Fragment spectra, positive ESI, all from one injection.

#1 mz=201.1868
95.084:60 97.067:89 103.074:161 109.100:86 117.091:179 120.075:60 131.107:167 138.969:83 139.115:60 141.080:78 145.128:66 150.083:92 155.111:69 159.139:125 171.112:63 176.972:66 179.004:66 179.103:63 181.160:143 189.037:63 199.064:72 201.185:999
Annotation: Tentative composition C12H25O2+. RT 6.3 min.

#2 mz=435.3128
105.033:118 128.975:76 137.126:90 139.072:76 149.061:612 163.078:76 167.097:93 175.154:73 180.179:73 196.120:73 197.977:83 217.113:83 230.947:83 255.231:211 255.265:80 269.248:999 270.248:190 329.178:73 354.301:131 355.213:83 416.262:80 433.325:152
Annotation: Likely formula C26H42O5 ([M+H]+, ion C26H43O5+). Class: Benzene and substituted derivatives. A better scan would help confirm this. RT 8.5 min.
Assigned peaks: m/z 105.033 C7H5O+; m/z 149.061 C9H9O2+; m/z 255.231 C16H31O2+; m/z 255.265 C17H35O+; m/z 269.248 C17H33O2+
Ranked candidates for C26H42O5 [M+H]+: CCCCCCCCCCCCCCC(=O)OCCOCCOC(=O)c1ccccc1 (in silico) 0.13; other 0.87

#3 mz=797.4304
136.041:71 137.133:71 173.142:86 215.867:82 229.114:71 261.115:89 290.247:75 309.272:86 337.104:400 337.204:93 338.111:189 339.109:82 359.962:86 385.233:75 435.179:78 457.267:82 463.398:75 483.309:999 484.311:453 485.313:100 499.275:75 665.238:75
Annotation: Tentative composition C41H65O15+. RT 8.7 min.
Assigned peaks: m/z 137.133 C10H17+; m/z 337.104 C20H17O5+; m/z 385.233 C24H33O4+; m/z 457.267 C20H41O11+; m/z 463.398 C26H55O6+; m/z 499.275 C22H43O12+

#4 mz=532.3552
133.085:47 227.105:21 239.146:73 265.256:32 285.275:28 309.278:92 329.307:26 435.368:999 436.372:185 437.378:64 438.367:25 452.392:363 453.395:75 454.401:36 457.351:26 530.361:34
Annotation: Tentative composition C24H54NO9S+. A better scan would help confirm this. RT 7.5 min.
Assigned peaks: m/z 133.085 C6H13O3+; m/z 435.368 C24H51O6+ (H3NO3S lost)
Ranked candidates for C24H50O9S [M+NH4]+: CCCCCCCCCCCCCCOCCOCCOCCOCCOCCOS(=O)(=O)O 0.33; other 0.67

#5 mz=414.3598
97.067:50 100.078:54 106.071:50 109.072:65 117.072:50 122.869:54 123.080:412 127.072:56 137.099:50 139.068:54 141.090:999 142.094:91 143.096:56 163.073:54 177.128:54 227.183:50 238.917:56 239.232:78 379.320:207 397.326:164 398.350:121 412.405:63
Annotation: Tentative composition C24H48NO4+. RT 8.4 min.
Assigned peaks: m/z 123.080 C8H11O+; m/z 141.090 C8H13O2+; m/z 163.073 C10H11O2+; m/z 177.128 C12H17O+; m/z 379.320 C24H43O3+ (H2O + NH3 lost); m/z 397.326 C24H45O4+ (NH3 lost)

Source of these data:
Organism or sample type: Homo sapiens
MS platform: maXis
Material: skin swab
Dataset: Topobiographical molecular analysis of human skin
